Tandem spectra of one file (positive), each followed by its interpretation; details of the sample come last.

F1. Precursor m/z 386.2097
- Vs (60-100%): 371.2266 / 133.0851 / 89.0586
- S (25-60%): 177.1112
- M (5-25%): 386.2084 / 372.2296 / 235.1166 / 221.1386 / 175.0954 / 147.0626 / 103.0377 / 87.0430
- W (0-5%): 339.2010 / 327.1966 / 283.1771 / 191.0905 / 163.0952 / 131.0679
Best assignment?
Likely magnesium adduct ion: MgC13H34N2O9+. (p = 0.74). RT = 149 s

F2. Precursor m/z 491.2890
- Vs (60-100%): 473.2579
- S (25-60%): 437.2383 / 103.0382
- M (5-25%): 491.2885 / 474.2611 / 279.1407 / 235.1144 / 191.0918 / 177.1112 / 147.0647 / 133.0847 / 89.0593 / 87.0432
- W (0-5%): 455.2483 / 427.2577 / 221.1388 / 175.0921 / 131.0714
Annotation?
By mass alone: 103.0382 C4H7O3+, 89.0593 C4H9O2+, 87.0432 C4H7O2+. Possible markers: 89.0593 (polyethylene glycol unit). No formula scored well. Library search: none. RT = 164 s

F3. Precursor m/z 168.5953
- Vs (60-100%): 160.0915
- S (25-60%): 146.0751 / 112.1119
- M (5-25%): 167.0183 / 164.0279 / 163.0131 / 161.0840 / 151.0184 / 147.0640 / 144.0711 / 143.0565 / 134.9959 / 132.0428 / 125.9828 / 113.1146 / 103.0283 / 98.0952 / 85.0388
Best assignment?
No formula scored well. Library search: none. RT = 142 s

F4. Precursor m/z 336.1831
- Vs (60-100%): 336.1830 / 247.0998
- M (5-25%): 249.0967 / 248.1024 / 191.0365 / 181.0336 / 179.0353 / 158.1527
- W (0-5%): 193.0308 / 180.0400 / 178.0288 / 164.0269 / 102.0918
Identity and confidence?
Ion formula C18H27ClN3O+; adduct and structure open. A better scan would help confirm this. RT = 144 s

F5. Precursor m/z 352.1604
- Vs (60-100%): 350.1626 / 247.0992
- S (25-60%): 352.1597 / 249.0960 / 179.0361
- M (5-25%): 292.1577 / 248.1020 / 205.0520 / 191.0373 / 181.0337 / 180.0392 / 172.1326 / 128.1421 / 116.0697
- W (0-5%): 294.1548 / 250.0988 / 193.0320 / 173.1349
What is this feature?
By mass alone: 172.1326 C9H18NO2+, 128.1421 C8H18N+, 116.0697 C5H10NO2+. No formula scored well. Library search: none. RT = 144 s

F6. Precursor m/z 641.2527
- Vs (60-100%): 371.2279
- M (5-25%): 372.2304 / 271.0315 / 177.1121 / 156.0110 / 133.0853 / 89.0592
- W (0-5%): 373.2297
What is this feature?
By mass alone: 133.0853 C6H13O3+, 89.0592 C4H9O2+. Possible markers: 133.0853 (polyethylene glycol unit), 89.0592 (polyethylene glycol unit). No formula scored well. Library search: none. RT = 148 s

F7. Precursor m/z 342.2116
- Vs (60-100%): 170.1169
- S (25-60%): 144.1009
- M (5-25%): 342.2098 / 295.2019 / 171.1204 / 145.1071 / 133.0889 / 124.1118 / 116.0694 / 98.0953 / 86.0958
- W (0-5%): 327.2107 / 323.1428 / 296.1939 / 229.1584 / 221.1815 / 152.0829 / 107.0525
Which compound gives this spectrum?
By mass alone: 124.1118 C8H14N+, 116.0694 C5H10NO2+, 98.0953 C6H12N+, 86.0958 C5H12N+. Candidate ion formulas, none certain: C14H32NO8+ (score 0.52, explains 51%). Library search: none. RT = 151 s

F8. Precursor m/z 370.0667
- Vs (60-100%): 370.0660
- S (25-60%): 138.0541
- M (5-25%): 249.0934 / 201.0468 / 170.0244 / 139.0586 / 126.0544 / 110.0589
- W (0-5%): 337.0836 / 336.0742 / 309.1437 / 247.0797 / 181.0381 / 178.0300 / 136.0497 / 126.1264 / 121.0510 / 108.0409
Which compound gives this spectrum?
C15H14F2N3O4S+; most likely C15H13F2N3O4S as [M+H]+. No structure assigned. A better scan would help confirm this. (p = 0.91). RT = 163 s.
Ranked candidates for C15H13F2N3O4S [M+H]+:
  0.30 COc1c(CS(=O)c2nc3ccc(OC(F)F)cc3[nH]2)[nH]ccc1=O
  0.03 COc1c(CSc2nc3cc(O)c(OC(F)F)cc3[nH]2)[nH]ccc1=O (in silico)
  0.67 not listed
Peak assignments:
  m/z 370.0660 C15H14F2N3O4S+ precursor
  m/z 201.0468 C11H9N2S+
  m/z 178.0300 C6H6F2NO3+
  m/z 138.0541 C7H8NO2+
  m/z 136.0497 C6H6N3O+
  m/z 121.0510 C7H7NO+•
  m/z 110.0589 C6H8NO+

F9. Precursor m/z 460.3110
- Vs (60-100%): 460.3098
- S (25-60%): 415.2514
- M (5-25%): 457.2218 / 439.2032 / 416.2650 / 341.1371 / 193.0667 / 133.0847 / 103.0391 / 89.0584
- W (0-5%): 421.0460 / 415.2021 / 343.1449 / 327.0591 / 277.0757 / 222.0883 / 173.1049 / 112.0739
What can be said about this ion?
Losses from the precursor: C2H7N to 415.2514. No formula scored well. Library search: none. RT = 155 s

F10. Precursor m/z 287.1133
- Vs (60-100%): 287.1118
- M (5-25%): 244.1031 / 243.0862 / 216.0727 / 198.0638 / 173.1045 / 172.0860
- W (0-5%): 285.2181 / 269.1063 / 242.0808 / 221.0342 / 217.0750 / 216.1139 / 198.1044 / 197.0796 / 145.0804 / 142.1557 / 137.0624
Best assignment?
Tentative composition C14H15N4O3+. A better scan would help confirm this. RT = 158 s

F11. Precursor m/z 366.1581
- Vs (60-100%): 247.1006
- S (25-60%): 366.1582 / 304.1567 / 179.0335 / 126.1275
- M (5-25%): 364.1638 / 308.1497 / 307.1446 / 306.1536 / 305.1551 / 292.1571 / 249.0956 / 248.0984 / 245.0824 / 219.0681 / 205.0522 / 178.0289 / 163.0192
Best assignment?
Losses from the precursor: C2H2O3 to 292.1571. By mass alone: 126.1275 C8H16N+. Candidate ion formulas, none certain: C15H28NO7S+ (score 0.16, explains 70%). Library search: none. RT = 159 s

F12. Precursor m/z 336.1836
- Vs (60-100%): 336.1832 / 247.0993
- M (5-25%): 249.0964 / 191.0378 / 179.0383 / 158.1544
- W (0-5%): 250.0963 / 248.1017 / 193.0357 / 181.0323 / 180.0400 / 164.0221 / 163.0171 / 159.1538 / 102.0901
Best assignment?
Ion formula C18H27ClN3O+; adduct and structure open. A better scan would help confirm this. RT = 146 s

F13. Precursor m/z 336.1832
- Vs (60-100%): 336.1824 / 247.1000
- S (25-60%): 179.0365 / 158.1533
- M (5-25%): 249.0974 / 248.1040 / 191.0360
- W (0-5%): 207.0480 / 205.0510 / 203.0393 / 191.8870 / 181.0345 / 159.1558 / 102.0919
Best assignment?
Ion formula C18H27ClN3O+; adduct and structure open. A better scan would help confirm this. RT = 143 s

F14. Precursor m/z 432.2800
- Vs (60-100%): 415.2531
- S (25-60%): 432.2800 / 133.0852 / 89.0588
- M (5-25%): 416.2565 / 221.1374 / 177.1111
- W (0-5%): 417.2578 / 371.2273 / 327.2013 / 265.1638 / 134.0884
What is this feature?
Ion formula C18H42NO10+; adduct and structure open. RT = 156 s

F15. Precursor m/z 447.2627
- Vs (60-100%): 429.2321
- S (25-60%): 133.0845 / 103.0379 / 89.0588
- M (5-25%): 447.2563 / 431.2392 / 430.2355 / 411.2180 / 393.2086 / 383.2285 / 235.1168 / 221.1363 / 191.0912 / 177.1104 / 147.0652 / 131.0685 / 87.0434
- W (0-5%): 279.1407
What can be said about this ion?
By mass alone: 103.0379 C4H7O3+, 89.0588 C4H9O2+, 87.0434 C4H7O2+. Possible markers: 89.0588 (polyethylene glycol unit). No formula scored well. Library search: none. RT = 157 s

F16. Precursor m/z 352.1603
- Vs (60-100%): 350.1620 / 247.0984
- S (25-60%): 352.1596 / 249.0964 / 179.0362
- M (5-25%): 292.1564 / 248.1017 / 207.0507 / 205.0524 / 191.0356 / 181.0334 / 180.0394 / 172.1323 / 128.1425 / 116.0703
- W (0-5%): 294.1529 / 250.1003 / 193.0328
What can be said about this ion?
By mass alone: 172.1323 C9H18NO2+, 128.1425 C8H18N+, 116.0703 C5H10NO2+. No formula scored well. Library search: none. RT = 143 s

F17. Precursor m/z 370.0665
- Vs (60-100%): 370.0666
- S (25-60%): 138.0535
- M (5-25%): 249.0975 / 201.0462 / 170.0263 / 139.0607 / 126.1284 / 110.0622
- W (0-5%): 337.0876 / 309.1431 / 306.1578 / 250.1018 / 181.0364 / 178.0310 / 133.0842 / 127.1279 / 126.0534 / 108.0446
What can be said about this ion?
C15H14F2N3O4S+; most likely C15H13F2N3O4S as [M+H]+. No structure assigned. A better scan would help confirm this. (p = 0.91). RT = 163 s.
Ranked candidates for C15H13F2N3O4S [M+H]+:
  0.30 COc1c(CS(=O)c2nc3ccc(OC(F)F)cc3[nH]2)[nH]ccc1=O
  0.03 COc1c(CSc2nc3cc(O)c(OC(F)F)cc3[nH]2)[nH]ccc1=O (in silico)
  0.67 not listed
Peak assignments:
  m/z 370.0666 C15H14F2N3O4S+ precursor
  m/z 178.0310 C9H8NOS+
  m/z 138.0535 C7H8NO2+
  m/z 126.0534 C6H8NO2+

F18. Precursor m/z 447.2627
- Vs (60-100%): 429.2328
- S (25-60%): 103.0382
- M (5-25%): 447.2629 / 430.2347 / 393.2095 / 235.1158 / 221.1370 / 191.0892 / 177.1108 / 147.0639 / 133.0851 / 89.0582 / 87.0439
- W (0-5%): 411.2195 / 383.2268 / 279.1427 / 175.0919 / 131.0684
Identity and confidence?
By mass alone: 133.0851 C6H13O3+, 103.0382 C4H7O3+, 87.0439 C4H7O2+. Possible markers: 133.0851 (polyethylene glycol unit). No formula scored well. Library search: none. RT = 156 s

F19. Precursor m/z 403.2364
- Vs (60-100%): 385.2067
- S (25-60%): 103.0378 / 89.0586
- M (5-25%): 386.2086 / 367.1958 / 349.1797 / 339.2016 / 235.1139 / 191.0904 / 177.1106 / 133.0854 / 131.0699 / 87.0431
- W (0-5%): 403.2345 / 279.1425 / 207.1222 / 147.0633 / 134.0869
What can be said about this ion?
Likely magnesium adduct ion: MgC14H36N4O6Na+. (p = 0.73). RT = 149 s

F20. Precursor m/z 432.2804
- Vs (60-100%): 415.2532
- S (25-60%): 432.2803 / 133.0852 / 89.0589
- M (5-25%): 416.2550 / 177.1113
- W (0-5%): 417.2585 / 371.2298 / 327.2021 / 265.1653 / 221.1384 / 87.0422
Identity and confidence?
Ion formula C18H42NO10+; adduct and structure open. RT = 153 s

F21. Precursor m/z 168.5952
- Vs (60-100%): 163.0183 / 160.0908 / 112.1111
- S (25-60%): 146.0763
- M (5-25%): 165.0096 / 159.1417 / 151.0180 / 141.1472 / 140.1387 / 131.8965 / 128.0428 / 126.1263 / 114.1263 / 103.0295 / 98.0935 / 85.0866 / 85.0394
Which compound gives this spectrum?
No formula scored well. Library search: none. RT = 143 s

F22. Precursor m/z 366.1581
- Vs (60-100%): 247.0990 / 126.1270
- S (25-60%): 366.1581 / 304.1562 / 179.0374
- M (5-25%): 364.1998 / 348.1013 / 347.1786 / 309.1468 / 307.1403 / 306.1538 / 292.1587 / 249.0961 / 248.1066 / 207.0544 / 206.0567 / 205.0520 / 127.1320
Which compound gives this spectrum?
Tentative composition C18H25ClN3O3+. (p = 0.58). RT = 159 s.
Ranked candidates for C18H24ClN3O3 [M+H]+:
  0.11 CC[N+]([O-])(CCCC(C)Nc1ccnc2cc(Cl)ccc12)CC(=O)O (in silico)
  0.03 CC(CCCN(CCO)CC(=O)O)Nc1ccnc2cc(Cl)ccc12 (in silico)
  0.86 not listed
Peak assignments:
  m/z 366.1581 C18H25ClN3O3+ precursor
  m/z 309.1468 C17H24ClNO2+•
  m/z 304.1562 C17H23ClN3+ (CH2O3 lost)
  m/z 248.1066 C14H17ClN2+•
  m/z 247.0990 C14H16ClN2+
  m/z 207.0544 C10H10ClN3+•
  m/z 206.0567 C8H13ClNO3+
  m/z 205.0520 C11H10ClN2+
  m/z 126.1270 C8H16N+

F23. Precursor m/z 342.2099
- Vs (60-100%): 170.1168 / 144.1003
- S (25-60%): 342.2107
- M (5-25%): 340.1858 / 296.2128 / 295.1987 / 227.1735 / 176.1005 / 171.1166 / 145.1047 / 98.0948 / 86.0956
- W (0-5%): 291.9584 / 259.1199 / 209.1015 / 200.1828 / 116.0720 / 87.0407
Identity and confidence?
By mass alone: 170.1168 C9H16NO2+, 86.0956 C5H12N+. No formula scored well. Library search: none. RT = 152 s

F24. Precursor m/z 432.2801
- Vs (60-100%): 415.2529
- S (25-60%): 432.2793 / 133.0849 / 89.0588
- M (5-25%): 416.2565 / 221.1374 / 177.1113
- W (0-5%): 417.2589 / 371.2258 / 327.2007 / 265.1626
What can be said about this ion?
[M+NH4]+ of C18H38O10, probably Nonaethylene glycol, OCCOCCOCCOCCOCCOCCOCCOCCOCCO. (p = 0.87). RT = 154 s.
Ranked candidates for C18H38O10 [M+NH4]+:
  0.87 Nonaethylene glycol, OCCOCCOCCOCCOCCOCCOCCOCCOCCO
  0.13 not listed
Peak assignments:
  m/z 432.2793 C18H42NO10+ precursor
  m/z 415.2529 C18H39O10+ (NH3 lost)
  m/z 221.1374 C10H21O5+
  m/z 177.1113 C8H17O4+
  m/z 133.0849 C6H13O3+
  m/z 89.0588 C4H9O2+

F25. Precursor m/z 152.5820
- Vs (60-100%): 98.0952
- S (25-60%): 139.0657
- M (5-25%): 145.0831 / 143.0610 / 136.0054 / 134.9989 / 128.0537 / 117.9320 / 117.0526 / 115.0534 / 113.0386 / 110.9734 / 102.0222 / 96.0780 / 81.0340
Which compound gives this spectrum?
No formula scored well. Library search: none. RT = 145 s

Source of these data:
Organism: Homo sapiens
Instrument: maXis impact HD
Method: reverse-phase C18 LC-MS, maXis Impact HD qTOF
Material: stool (fecal swab)
Extract: 90% ethanol-water
Title: American Gut Phase 1 - Metabolomics
